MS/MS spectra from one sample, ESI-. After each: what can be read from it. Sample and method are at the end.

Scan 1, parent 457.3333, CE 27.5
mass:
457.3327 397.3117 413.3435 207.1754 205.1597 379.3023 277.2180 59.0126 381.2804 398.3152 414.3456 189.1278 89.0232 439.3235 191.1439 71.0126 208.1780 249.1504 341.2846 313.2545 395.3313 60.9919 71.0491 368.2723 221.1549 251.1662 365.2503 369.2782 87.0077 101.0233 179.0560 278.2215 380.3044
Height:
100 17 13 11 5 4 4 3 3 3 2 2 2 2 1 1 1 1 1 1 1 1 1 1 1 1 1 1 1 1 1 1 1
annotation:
[precursor] [C27H41O2- (C2H4O2 lost)] [C28H45O2- (CO2 lost)] [C14H23O-] [C14H21O-] [C27H39O- (C2H6O3 lost)] [C18H29O2-] - [C26H37O2- (C3H8O2 lost)] - - - - [C29H43O3- (H2O lost)] [C13H19O-] - - [C15H21O3-] [C24H37O-] [C22H33O-] [C28H43O- (CH2O3 lost)] - - - - - - - - - - - -
Result: Tentative composition C29H45O4-.

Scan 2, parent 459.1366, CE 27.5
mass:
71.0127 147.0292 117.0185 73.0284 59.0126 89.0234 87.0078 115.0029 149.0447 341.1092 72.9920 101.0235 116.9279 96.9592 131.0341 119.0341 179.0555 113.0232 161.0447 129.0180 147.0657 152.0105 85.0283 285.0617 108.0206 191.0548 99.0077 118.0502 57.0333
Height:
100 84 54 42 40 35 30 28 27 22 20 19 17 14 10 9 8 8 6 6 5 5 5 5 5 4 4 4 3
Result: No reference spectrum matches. Tentative formulas, best first: C17H23N4O11- (score 0.38, explains 88%).

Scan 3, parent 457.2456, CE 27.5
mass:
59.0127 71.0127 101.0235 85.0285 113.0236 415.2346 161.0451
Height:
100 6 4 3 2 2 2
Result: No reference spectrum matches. Tentative formulas, best first: C24H33N4O5- (score 0.25, explains 85%).

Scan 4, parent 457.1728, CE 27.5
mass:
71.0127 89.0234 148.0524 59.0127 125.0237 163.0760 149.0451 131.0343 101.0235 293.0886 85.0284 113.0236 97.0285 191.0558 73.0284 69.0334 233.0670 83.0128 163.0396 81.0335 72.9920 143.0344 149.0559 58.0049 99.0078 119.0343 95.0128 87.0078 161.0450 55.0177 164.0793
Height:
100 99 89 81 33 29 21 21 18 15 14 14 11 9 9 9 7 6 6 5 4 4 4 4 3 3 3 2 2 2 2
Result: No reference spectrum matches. Tentative formulas, best first: C22H25N4O7- (score 0.32, explains 87%).

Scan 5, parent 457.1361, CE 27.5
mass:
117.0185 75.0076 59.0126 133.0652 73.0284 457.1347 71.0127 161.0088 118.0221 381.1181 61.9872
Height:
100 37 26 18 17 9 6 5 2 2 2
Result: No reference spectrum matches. Tentative formulas, best first: C21H21N4O8- (score 0.36, explains 86%).

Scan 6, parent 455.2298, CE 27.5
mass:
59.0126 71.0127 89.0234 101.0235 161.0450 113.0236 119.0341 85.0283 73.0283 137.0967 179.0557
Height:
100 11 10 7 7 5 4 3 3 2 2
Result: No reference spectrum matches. Tentative formulas, best first: C24H31N4O5- (score 0.47, explains 91%).

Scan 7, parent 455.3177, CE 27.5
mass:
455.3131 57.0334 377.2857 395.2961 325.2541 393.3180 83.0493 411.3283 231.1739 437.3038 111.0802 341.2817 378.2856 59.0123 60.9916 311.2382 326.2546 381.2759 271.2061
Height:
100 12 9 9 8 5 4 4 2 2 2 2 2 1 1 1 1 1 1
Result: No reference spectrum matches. Formula: undetermined. Neutral losses: CO2 to 411.3283, C2H4O2 to 395.2961.

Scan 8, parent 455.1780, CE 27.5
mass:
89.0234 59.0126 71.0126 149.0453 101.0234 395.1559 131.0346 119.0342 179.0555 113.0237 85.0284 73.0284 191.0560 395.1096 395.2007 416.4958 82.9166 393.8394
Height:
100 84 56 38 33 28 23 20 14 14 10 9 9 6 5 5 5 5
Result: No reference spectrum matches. Tentative formulas, best first: C19H27N4O9- (score 0.20, explains 82%).

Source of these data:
Source given for the study: Lespedeza thunbergii subsp. Formosa
Mass spectrometer: Q Exactive
Dataset: Reference metabolome of Lespedeza thunbergii subsp. Formosa, several tissues, redundant spectra removed
